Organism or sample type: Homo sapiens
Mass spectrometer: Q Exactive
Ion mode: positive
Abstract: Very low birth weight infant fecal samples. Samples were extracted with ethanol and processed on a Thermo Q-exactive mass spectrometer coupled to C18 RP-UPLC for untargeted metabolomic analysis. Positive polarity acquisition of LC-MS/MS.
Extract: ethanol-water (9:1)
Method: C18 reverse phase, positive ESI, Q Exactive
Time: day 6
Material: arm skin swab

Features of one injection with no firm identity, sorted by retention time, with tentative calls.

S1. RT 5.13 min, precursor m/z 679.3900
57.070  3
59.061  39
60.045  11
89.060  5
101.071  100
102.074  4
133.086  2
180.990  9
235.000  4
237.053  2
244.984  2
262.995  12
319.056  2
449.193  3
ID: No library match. Formula: undetermined. By mass alone: 101.071 C4H9N2O+, 60.045 C2H6NO+, 59.061 C2H7N2+.

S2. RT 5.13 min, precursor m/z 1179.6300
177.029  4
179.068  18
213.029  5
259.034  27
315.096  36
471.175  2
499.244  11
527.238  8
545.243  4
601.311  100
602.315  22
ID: Best ion formula, uncertain: C56H102NaO20P2+. This ion alone may not settle the call. Some main peaks are unassigned, so the spectrum may be mixed.

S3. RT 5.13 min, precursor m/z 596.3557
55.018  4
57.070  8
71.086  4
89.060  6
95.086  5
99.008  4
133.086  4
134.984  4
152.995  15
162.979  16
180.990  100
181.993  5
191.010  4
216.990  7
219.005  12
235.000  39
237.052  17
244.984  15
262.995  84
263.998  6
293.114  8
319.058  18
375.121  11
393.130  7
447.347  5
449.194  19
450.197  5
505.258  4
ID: Ion C28H55NO10P+, likely [M+NH4]+ of C28H51O10P; structure open.
Structure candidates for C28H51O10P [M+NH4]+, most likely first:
  CCCCOC(=O)CC(C(=O)OCCCC)P(=O)(OCCCC)C(CC(=O)OCCCC)C(=O)OCCCC (in silico) (0.16)
  other (0.84)
Annotated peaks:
  293.114 C12H22O6P+
  262.995 C8H8O8P+
  244.984 C8H6O7P+
  237.052 C8H14O6P+
  235.000 C7H8O7P+
  219.005 C7H8O6P+
  216.990 C7H6O6P+
  180.990 C4H6O6P+
  162.979 C4H4O5P+
  152.995 C3H6O5P+
  133.086 C6H13O3+
  99.008 C4H3O3+
  95.086 C7H11+
  89.060 C4H9O2+
  71.086 C5H11+
  57.070 C4H9+
  55.018 C3H3O+

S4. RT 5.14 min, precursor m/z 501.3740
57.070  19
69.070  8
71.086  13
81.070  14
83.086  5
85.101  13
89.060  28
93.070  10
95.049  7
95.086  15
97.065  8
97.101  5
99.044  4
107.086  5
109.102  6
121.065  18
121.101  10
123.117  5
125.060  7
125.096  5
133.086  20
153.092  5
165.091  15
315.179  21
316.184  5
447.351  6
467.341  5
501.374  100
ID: Best ion formula, uncertain: C28H53O7+.
Annotated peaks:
  501.374 precursor
  467.341 C27H47O6+ (CH6O lost)
  447.351 C28H47O4+ (3 H2O lost)
  315.179 C16H27O6+
  165.091 C10H13O2+
  153.092 C9H13O2+
  125.060 C7H9O2+
  123.117 C9H15+
  121.065 C8H9O+
  109.102 C8H13+
  107.086 C8H11+
  99.044 C5H7O2+
  97.101 C7H13+
  97.065 C6H9O+
  95.086 C7H11+
  95.049 C6H7O+
  93.070 C7H9+
  85.101 C6H13+
  83.086 C6H11+
  81.070 C6H9+
  71.086 C5H11+
  69.070 C5H9+
  57.070 C4H9+

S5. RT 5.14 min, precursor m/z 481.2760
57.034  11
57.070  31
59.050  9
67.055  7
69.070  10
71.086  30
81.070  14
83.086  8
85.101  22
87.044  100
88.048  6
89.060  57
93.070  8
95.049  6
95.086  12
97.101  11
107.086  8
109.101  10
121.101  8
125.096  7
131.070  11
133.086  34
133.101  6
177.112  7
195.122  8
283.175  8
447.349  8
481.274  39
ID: Ion C24H42NaO8+, likely [M+Na]+ of C24H42O8; structure open. Likely class: Carboxylic acids and derivatives. This ion alone may not settle the call.
Annotated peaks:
  481.274 precursor
  283.175 C12H27O7+
  195.122 C8H19O5+
  177.112 C8H17O4+
  133.101 C10H13+
  133.086 C6H13O3+
  131.070 C6H11O3+
  109.101 C8H13+
  107.086 C8H11+
  97.101 C7H13+
  95.086 C7H11+
  95.049 C6H7O+
  93.070 C7H9+
  89.060 C4H9O2+
  87.044 C4H7O2+
  85.101 C6H13+
  83.086 C6H11+
  81.070 C6H9+
  71.086 C5H11+
  69.070 C5H9+
  67.055 C5H7+
  59.050 C3H7O+
  57.070 C4H9+
  57.034 C3H5O+

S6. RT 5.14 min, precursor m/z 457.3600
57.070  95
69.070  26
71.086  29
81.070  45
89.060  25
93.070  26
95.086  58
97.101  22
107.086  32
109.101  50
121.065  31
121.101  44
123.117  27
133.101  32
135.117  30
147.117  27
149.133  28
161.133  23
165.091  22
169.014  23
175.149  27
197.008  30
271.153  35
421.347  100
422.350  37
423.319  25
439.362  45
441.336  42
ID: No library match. Formula: undetermined. By mass alone: 161.133 C12H17+, 149.133 C11H17+, 135.117 C10H15+, 133.101 C10H13+, 123.117 C9H15+, 109.101 C8H13+, 107.086 C8H11+, 97.101 C7H13+, 95.086 C7H11+, 93.070 C7H9+, 89.060 C4H9O2+, 81.070 C6H9+, 71.086 C5H11+, 69.070 C5H9+, 57.070 C4H9+. Possible markers: 89.060 (polyethylene glycol unit).

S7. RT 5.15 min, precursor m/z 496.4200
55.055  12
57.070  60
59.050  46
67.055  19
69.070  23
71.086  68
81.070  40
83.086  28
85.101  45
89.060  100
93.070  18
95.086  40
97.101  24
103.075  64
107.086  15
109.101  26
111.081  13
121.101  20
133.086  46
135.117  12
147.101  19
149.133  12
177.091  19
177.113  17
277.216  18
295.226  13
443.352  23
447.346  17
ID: Best ion formula, uncertain: C26H58NO7+.
Structure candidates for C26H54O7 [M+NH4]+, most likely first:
  CCCCCCCCCCCCCOCCOCCOCCOCCOCCOCCOC (0.22)
  3,6,9,12,15,18-Hexaoxadotriacontan-1-ol, CCCCCCCCCCCCCCOCCOCCOCCOCCOCCOCCO (0.04)
  other (0.74)
Annotated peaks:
  177.091 C11H13O2+
  149.133 C11H17+
  147.101 C7H15O3+
  135.117 C10H15+
  111.081 C7H11O+
  109.101 C8H13+
  107.086 C8H11+
  103.075 C5H11O2+
  97.101 C7H13+
  95.086 C7H11+
  93.070 C7H9+
  85.101 C6H13+
  83.086 C6H11+
  81.070 C6H9+
  71.086 C5H11+
  69.070 C5H9+
  67.055 C5H7+
  59.050 C3H7O+
  57.070 C4H9+
  55.055 C4H7+

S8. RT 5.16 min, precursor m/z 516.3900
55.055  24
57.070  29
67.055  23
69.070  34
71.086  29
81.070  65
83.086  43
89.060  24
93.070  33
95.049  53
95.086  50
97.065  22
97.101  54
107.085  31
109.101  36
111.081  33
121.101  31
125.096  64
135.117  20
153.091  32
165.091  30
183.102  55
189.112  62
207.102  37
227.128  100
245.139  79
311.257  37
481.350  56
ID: Best ion formula, uncertain: C28H54NO7+.
Annotated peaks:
  481.350 C28H49O6+ (H2O + NH3 lost)
  311.257 C19H35O3+
  245.139 C12H21O5+
  227.128 C12H19O4+
  207.102 C12H15O3+
  189.112 C9H17O4+
  183.102 C10H15O3+
  165.091 C10H13O2+
  153.091 C9H13O2+
  135.117 C10H15+
  111.081 C7H11O+
  109.101 C8H13+
  107.085 C8H11+
  97.101 C7H13+
  97.065 C6H9O+
  95.086 C7H11+
  95.049 C6H7O+
  93.070 C7H9+
  83.086 C6H11+
  81.070 C6H9+
  71.086 C5H11+
  69.070 C5H9+
  67.055 C5H7+
  57.070 C4H9+
  55.055 C4H7+

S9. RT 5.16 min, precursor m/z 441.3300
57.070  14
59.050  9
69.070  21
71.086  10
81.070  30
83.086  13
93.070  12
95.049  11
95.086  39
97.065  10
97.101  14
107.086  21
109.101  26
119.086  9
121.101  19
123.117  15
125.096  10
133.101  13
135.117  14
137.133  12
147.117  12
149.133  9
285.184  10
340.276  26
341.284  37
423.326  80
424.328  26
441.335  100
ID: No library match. Ranked ion formulas (unconfirmed): C24H45N2O5+, score 0.11. By mass alone: 149.133 C11H17+, 147.117 C11H15+, 137.133 C10H17+, 135.117 C10H15+, 123.117 C9H15+, 119.086 C9H11+, 109.101 C8H13+, 107.086 C8H11+, 97.101 C7H13+, 95.086 C7H11+, 93.070 C7H9+, 83.086 C6H11+, 81.070 C6H9+, 71.086 C5H11+, 69.070 C5H9+, 59.050 C3H7O+, 57.070 C4H9+.

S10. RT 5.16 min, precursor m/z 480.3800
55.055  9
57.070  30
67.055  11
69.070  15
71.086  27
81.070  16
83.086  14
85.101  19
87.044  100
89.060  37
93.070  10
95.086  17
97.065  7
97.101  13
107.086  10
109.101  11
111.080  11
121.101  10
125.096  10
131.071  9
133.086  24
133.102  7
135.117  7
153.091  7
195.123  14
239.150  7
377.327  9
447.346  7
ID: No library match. Formula: undetermined. By mass alone: 135.117 C10H15+, 133.102 C10H13+, 109.101 C8H13+, 107.086 C8H11+, 97.101 C7H13+, 95.086 C7H11+, 93.070 C7H9+, 89.060 C4H9O2+, 87.044 C4H7O2+, 85.101 C6H13+, 83.086 C6H11+, 81.070 C6H9+, 71.086 C5H11+, 69.070 C5H9+, 67.055 C5H7+, 57.070 C4H9+, 55.055 C4H7+. Possible markers: 89.060 (polyethylene glycol unit).

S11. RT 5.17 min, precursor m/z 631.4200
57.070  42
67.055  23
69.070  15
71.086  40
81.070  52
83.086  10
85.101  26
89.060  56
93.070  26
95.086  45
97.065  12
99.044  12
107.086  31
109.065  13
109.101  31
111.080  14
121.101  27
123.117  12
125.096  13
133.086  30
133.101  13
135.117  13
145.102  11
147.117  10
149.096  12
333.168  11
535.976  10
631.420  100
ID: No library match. Ranked ion formulas (unconfirmed): C37H59O8+, score 0.14. By mass alone: 147.117 C11H15+, 145.102 C11H13+, 135.117 C10H15+, 133.101 C10H13+, 123.117 C9H15+, 109.101 C8H13+, 107.086 C8H11+, 95.086 C7H11+, 93.070 C7H9+, 89.060 C4H9O2+, 85.101 C6H13+, 83.086 C6H11+, 81.070 C6H9+, 71.086 C5H11+, 69.070 C5H9+, 67.055 C5H7+, 57.070 C4H9+. Possible markers: 89.060 (polyethylene glycol unit).

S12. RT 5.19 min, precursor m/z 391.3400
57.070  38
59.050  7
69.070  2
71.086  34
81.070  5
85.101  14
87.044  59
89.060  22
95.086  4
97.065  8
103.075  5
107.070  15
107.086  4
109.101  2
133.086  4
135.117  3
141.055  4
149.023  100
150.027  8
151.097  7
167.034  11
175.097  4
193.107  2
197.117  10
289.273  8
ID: Ion C22H47O5+, likely [M+H]+ of C22H46O5; structure open. Likely class: Organooxygen compounds.
Structure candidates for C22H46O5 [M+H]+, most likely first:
  2-[2-[2-(2-tetradecoxyethoxy)ethoxy]ethoxy]ethanol, CCCCCCCCCCCCCCOCCOCCOCCOCCO (0.46)
  other (0.54)
Annotated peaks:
  289.273 C17H37O3+
  175.097 C8H15O4+
  151.097 C6H15O4+
  107.070 C4H11O3+
  103.075 C5H11O2+
  97.065 C6H9O+
  95.086 C7H11+
  87.044 C4H7O2+
  85.101 C6H13+
  81.070 C6H9+
  71.086 C5H11+
  59.050 C3H7O+
  57.070 C4H9+

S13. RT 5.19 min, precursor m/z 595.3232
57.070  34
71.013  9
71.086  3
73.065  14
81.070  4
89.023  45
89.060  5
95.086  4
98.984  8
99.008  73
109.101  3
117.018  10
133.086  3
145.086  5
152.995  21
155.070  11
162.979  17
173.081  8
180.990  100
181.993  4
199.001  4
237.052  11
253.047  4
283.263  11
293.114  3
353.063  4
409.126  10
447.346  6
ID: Best ion formula, uncertain: C28H52O11P+.
Annotated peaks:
  409.126 C16H26O10P+
  353.063 C12H18O10P+
  283.263 C18H35O2+
  253.047 C8H14O7P+
  237.052 C8H14O6P+
  180.990 C4H6O6P+
  173.081 C8H13O4+
  162.979 C4H4O5P+
  155.070 C8H11O3+
  152.995 C3H6O5P+
  145.086 C7H13O3+
  117.018 C4H5O4+
  99.008 C4H3O3+
  98.984 H4O4P+
  89.060 C4H9O2+
  89.023 C3H5O3+
  73.065 C4H9O+
  71.013 C3H3O2+
  57.070 C4H9+

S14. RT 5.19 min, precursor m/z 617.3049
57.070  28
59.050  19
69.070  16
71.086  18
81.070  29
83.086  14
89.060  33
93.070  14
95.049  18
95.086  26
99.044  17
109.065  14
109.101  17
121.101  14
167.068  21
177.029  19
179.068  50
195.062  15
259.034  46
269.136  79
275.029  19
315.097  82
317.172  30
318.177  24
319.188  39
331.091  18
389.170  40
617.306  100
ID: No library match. Formula: undetermined. By mass alone: 109.101 C8H13+, 95.086 C7H11+, 93.070 C7H9+, 89.060 C4H9O2+, 83.086 C6H11+, 81.070 C6H9+, 71.086 C5H11+, 69.070 C5H9+, 59.050 C3H7O+, 57.070 C4H9+. Possible markers: 89.060 (polyethylene glycol unit).

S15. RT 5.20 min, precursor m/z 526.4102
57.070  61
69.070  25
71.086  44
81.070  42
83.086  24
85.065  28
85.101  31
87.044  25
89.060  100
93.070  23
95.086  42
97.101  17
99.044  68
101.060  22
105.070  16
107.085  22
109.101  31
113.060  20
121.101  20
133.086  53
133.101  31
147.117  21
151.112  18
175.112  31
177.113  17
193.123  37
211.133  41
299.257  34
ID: Ion C30H56NO6+, likely [M+NH4]+ of C30H52O6; structure open. A better scan would help confirm this.
Annotated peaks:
  299.257 C18H35O3+
  211.133 C12H19O3+
  193.123 C12H17O2+
  175.112 C12H15O+
  151.112 C10H15O+
  147.117 C11H15+
  133.101 C10H13+
  113.060 C6H9O2+
  109.101 C8H13+
  107.085 C8H11+
  105.070 C8H9+
  101.060 C5H9O2+
  99.044 C5H7O2+
  97.101 C7H13+
  95.086 C7H11+
  93.070 C7H9+
  87.044 C4H7O2+
  85.101 C6H13+
  85.065 C5H9O+
  83.086 C6H11+
  81.070 C6H9+
  71.086 C5H11+
  69.070 C5H9+
  57.070 C4H9+

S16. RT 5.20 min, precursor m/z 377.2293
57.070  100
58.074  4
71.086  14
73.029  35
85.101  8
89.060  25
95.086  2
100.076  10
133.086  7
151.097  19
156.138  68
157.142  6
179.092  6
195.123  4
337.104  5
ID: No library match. Ranked ion formulas (unconfirmed): C17H33N2O7+, score 0.13. By mass alone: 89.060 C4H9O2+, 85.101 C6H13+, 73.029 C3H5O2+, 71.086 C5H11+, 57.070 C4H9+. Possible markers: 89.060 (polyethylene glycol unit).

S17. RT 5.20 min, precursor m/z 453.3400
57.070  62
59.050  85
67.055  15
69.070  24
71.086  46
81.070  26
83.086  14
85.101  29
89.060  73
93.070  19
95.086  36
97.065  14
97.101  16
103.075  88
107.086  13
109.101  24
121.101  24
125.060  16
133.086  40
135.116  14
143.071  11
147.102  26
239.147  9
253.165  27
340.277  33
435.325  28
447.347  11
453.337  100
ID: Best ion formula, uncertain: C30H45O3+. A better scan would help confirm this.
Annotated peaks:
  453.337 precursor
  435.325 C30H43O2+ (H2O lost)
  147.102 C7H15O3+
  143.071 C7H11O3+
  135.116 C10H15+
  125.060 C7H9O2+
  109.101 C8H13+
  107.086 C8H11+
  103.075 C5H11O2+
  97.101 C7H13+
  97.065 C6H9O+
  95.086 C7H11+
  93.070 C7H9+
  85.101 C6H13+
  83.086 C6H11+
  81.070 C6H9+
  71.086 C5H11+
  69.070 C5H9+
  67.055 C5H7+
  59.050 C3H7O+
  57.070 C4H9+

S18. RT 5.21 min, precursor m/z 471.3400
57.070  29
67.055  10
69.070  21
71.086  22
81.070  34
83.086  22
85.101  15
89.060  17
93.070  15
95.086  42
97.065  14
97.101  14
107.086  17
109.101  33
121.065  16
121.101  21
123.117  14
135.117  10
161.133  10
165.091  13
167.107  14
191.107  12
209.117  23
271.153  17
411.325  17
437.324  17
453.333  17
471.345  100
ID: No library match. Ranked ion formulas (unconfirmed): C25H47N2O6+, score 0.33. Precursor loses H2O to 453.333. By mass alone: 161.133 C12H17+, 135.117 C10H15+, 123.117 C9H15+, 109.101 C8H13+, 107.086 C8H11+, 97.101 C7H13+, 95.086 C7H11+, 93.070 C7H9+, 89.060 C4H9O2+, 85.101 C6H13+, 83.086 C6H11+, 81.070 C6H9+, 71.086 C5H11+, 69.070 C5H9+, 67.055 C5H7+, 57.070 C4H9+. Possible markers: 89.060 (polyethylene glycol unit).

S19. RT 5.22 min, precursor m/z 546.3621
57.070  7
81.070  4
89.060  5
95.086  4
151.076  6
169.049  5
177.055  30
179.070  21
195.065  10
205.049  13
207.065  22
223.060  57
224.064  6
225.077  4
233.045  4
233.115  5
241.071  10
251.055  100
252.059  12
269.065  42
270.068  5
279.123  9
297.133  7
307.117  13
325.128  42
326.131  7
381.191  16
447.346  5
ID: Ion C28H52NO9+, likely [M+NH4]+ of C28H48O9; structure open.
Annotated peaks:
  297.133 C15H21O6+
  279.123 C15H19O5+
  269.065 C12H13O7+
  251.055 C12H11O6+
  241.071 C11H13O6+
  233.045 C12H9O5+
  225.077 C11H13O5+
  223.060 C11H11O5+
  207.065 C11H11O4+
  205.049 C11H9O4+
  195.065 C10H11O4+
  179.070 C10H11O3+
  177.055 C10H9O3+
  169.049 C8H9O4+
  151.076 C9H11O2+
  95.086 C7H11+
  89.060 C4H9O2+
  81.070 C6H9+
  57.070 C4H9+
